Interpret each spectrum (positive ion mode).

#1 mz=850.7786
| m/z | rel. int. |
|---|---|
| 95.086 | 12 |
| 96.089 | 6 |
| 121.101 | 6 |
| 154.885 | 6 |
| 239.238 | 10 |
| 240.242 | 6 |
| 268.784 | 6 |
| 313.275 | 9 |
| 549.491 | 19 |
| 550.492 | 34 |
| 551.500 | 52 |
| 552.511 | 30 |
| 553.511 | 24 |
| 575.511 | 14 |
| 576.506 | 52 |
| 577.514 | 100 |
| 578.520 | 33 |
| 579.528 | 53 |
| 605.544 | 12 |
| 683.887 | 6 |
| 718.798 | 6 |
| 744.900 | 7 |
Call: The ion is C53H102NO6+. The selected precursor is its M+2 isotope peak. RT = 1676 s

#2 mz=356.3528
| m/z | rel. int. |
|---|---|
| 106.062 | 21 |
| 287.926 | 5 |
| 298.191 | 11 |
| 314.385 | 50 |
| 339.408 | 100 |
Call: The ion is C22H46NO2+. Much of the strong signal is not assigned to this ion. RT = 1678 s

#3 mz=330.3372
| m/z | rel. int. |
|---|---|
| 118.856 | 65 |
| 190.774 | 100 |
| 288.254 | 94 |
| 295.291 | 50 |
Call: The ion is C20H44NO2+. Much of the strong signal is not assigned to this ion. RT = 1678 s

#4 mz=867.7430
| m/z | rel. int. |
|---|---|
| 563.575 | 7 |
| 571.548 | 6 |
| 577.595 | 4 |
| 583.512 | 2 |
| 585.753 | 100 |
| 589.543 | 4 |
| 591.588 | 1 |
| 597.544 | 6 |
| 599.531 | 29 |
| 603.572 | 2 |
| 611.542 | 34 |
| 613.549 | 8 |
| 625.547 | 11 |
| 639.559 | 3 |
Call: The ion is C54H100NaO6+. This scan alone may not settle the call. RT = 1680 s

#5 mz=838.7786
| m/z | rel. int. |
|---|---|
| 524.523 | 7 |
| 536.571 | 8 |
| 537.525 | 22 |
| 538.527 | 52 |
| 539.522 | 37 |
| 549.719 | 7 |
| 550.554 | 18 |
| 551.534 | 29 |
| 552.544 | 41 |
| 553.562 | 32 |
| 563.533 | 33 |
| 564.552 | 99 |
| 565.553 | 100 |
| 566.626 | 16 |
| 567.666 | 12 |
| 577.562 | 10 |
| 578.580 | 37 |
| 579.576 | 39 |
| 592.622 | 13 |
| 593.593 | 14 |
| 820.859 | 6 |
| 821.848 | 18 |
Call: Best ion formula, uncertain: C52H102NO6+. The selected precursor is its M+2 isotope peak. RT = 1683 s

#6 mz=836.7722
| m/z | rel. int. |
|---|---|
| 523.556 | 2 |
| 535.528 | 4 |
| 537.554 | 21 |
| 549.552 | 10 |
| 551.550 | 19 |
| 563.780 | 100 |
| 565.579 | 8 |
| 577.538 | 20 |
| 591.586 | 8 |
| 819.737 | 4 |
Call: Best ion formula, uncertain: C52H102NO6+. This scan alone may not settle the call. Much of the strong signal is not assigned to this ion. RT = 1684 s

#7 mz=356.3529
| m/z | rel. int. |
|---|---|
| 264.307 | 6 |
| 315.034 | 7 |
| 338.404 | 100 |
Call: The ion is C22H46NO2+. Much of the strong signal is not assigned to this ion. RT = 1686 s

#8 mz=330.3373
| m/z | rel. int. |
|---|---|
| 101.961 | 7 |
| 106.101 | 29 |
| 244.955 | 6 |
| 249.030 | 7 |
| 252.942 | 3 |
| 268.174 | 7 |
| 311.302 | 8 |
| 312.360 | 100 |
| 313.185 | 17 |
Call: Best ion formula, uncertain: C20H44NO2+. Much of the strong signal is not assigned to this ion. RT = 1686 s

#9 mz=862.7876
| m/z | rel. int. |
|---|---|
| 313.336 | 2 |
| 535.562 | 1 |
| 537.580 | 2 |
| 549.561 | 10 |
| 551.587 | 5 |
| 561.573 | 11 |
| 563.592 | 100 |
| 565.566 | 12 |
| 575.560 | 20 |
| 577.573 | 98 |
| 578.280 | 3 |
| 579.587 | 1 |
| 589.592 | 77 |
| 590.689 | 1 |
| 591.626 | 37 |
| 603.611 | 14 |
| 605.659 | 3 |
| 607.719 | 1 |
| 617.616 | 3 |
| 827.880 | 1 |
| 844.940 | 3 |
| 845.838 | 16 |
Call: Best ion formula, uncertain: C54H104NO6+. RT = 1687 s

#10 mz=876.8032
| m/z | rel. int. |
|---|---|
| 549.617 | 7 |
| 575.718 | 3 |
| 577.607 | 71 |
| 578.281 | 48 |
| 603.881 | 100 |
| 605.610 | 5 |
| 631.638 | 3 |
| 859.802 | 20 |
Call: Best ion formula, uncertain: C55H106NO6+. Much of the strong signal is not assigned to this ion. RT = 1691 s

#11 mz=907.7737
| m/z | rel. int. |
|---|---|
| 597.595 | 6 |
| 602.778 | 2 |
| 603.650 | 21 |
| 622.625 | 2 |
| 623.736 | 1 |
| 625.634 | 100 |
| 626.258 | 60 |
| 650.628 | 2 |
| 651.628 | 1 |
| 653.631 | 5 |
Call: The ion is C57H104NaO6+. This scan alone may not settle the call. RT = 1691 s

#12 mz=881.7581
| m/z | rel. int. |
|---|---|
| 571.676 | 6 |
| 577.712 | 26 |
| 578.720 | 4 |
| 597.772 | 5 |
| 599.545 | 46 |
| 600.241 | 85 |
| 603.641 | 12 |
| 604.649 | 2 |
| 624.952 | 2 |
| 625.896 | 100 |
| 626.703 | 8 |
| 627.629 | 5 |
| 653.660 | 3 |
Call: The ion is C55H102NaO6+. This scan alone may not settle the call. Much of the strong signal is not assigned to this ion. RT = 1691 s

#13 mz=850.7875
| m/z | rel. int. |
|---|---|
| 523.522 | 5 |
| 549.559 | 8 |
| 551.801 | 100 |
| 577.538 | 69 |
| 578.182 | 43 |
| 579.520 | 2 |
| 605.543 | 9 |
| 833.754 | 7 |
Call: Best ion formula, uncertain: C53H104NO6+. Much of the strong signal is not assigned to this ion. RT = 1692 s

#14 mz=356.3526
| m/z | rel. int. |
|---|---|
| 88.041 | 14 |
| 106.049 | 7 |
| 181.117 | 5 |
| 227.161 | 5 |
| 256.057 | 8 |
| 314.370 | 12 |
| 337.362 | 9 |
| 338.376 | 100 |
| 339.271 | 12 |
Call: Best ion formula, uncertain: C22H46NO2+. Much of the strong signal is not assigned to this ion. RT = 1695 s

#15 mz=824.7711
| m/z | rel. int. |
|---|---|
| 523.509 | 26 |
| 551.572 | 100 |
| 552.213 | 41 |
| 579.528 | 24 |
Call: The ion is C51H102NO6+. RT = 1696 s

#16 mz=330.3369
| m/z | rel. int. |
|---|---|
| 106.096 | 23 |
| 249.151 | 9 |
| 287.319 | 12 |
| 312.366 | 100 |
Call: Best ion formula, uncertain: C20H44NO2+. Much of the strong signal is not assigned to this ion. RT = 1696 s

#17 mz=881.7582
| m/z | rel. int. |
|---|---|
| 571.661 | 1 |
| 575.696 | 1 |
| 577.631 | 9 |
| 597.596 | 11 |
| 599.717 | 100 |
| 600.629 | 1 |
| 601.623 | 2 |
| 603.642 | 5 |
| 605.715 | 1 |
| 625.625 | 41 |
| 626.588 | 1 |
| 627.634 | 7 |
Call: The ion is C55H102NaO6+. This scan alone may not settle the call. RT = 1699 s

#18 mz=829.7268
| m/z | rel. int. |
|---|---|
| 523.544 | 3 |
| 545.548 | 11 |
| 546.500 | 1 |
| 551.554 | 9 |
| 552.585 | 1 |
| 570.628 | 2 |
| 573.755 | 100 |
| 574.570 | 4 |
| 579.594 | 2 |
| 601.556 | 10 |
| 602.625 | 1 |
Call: The ion is C51H98NaO6+. This scan alone may not settle the call. Much of the strong signal is not assigned to this ion. RT = 1700 s

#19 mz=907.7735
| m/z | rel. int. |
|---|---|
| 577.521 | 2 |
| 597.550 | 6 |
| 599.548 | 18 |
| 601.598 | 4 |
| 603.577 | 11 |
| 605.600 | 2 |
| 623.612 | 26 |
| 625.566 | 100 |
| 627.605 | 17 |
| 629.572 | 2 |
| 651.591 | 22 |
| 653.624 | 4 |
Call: The ion is C57H104NaO6+. This scan alone may not settle the call. RT = 1701 s

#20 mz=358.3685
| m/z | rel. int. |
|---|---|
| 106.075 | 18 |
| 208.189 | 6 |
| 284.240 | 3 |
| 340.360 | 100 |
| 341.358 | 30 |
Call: The ion is C22H48NO2+. RT = 1703 s

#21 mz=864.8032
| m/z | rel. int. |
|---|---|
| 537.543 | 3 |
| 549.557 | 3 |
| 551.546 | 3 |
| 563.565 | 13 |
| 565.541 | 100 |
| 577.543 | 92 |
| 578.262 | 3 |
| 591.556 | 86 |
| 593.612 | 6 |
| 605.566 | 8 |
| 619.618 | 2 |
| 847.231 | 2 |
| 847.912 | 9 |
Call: Best ion formula, uncertain: C54H106NO6+. RT = 1703 s

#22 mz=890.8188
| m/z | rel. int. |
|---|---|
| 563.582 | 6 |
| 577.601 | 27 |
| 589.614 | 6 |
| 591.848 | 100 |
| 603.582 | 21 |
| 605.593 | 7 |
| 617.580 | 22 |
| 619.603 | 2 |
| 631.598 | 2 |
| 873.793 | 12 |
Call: Best ion formula, uncertain: C56H108NO6+. This scan alone may not settle the call. Much of the strong signal is not assigned to this ion. RT = 1705 s

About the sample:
Sample origin: Homo sapiens
Mass spectrometer: LTQ Orbitrap Velos
Strain: HEK293T
Time: 48 h
Material: cells
Treatment: viral protein E plasmid
Title: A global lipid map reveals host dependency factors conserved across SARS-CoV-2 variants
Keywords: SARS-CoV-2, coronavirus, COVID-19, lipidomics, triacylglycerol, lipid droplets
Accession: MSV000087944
